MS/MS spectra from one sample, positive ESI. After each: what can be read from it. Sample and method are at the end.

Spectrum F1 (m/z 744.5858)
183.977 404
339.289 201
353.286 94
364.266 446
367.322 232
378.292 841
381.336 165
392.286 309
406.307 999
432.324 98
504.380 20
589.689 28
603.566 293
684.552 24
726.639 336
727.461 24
Ion C42H83NO7P+, likely [M+H]+ of C42H82NO7P; structure open. Class: Glycerophospholipids. (p = 0.77). Observed at 3697 s.
Peaks:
- 603.566 C40H75O3+
- 432.324 C23H47NO4P+
- 406.307 C21H45NO4P+
- 381.336 C24H45O3+
- 367.322 C26H41N+•
- 339.289 C21H39O3+

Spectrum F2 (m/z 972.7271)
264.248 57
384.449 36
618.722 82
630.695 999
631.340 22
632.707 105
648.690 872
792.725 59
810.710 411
The ion is C54H102NO13+. A better scan would help confirm this. Observed at 3700 s.

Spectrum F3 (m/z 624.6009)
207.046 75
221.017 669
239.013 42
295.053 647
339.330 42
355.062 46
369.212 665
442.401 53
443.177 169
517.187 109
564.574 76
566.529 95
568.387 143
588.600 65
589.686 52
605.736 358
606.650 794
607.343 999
Likely siloxane background ion. A better scan would help confirm this. (p = 0.93). Observed at 3709 s.

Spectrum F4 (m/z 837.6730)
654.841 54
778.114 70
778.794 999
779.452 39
The ion is C47H95N2NaO6P+. A better scan would help confirm this. Some main peaks are unassigned, so the spectrum may be mixed. Observed at 3710 s.

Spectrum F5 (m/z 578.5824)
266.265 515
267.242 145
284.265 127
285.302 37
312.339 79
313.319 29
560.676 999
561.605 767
The ion is C38H76NO2+. A better scan would help confirm this. Some main peaks are unassigned, so the spectrum may be mixed. Observed at 3729 s.

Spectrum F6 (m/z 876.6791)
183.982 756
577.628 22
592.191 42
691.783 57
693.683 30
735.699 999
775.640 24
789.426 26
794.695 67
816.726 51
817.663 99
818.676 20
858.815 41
Best ion formula, uncertain: C52H95NO7P+. A better scan would help confirm this. (p = 0.84). Observed at 3740 s.
Peaks:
- 735.699 C51H91O2+

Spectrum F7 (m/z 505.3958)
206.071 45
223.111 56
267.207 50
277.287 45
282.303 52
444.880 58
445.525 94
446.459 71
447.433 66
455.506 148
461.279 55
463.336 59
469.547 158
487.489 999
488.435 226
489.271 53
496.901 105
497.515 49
Best ion formula, uncertain: C30H53N2O4+. A better scan would help confirm this. Observed at 3760 s.

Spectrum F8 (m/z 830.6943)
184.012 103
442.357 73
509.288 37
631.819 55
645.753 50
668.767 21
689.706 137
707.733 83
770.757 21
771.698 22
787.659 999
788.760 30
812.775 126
Best ion formula, uncertain: C48H97NO7P+. Observed at 3766 s.

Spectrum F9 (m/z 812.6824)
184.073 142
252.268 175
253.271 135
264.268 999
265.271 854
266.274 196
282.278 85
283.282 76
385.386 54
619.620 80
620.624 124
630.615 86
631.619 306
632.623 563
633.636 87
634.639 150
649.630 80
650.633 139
Best ion formula, uncertain: C48H95NO6P+. Another ion of the same compound would help confirm this. (p = 0.82). Observed at 3767 s.
Peaks:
- 630.615 C42H80NO2+
- 282.278 C18H36NO+
- 264.268 C18H34N+
- 252.268 C17H34N+
- 184.073 C5H15NO4P+

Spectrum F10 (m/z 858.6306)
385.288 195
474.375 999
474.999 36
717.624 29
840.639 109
Best ion formula, uncertain: C51H89NO7P+. A better scan would help confirm this. Observed at 3776 s.

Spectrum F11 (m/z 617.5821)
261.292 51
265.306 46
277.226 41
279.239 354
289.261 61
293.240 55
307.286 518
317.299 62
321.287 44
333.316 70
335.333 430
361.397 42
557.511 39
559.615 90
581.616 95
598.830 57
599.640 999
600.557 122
Best ion formula, uncertain: C41H77O3+. A better scan would help confirm this. Observed at 3784 s.

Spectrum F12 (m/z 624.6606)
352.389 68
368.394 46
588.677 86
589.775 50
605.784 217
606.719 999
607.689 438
Best ion formula, uncertain: C41H86NO2+. A better scan would help confirm this. Observed at 3794 s.

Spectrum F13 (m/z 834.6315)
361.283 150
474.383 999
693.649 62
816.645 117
The ion is C49H89NO7P+. A better scan would help confirm this. (p = 0.91). Observed at 3797 s.

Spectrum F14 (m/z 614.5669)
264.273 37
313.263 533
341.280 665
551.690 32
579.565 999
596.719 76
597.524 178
Best ion formula, uncertain: C37H76NO5+. Some main peaks are unassigned, so the spectrum may be mixed. Observed at 3802 s.

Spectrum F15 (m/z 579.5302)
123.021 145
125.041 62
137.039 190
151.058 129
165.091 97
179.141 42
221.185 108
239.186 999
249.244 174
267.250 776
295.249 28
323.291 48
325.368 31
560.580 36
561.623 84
The ion is C37H71O4+. A better scan would help confirm this. Observed at 3802 s.

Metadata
Species: Homo sapiens
Acquired on: LTQ Orbitrap Velos
Preparation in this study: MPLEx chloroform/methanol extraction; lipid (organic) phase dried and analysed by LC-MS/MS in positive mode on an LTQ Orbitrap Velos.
Material: Calu-3 2B4 cells
Method: lipidomics, positive mode
Time: 0 hours
Treatment: MERS-CoV delta35 mutant infection
Study: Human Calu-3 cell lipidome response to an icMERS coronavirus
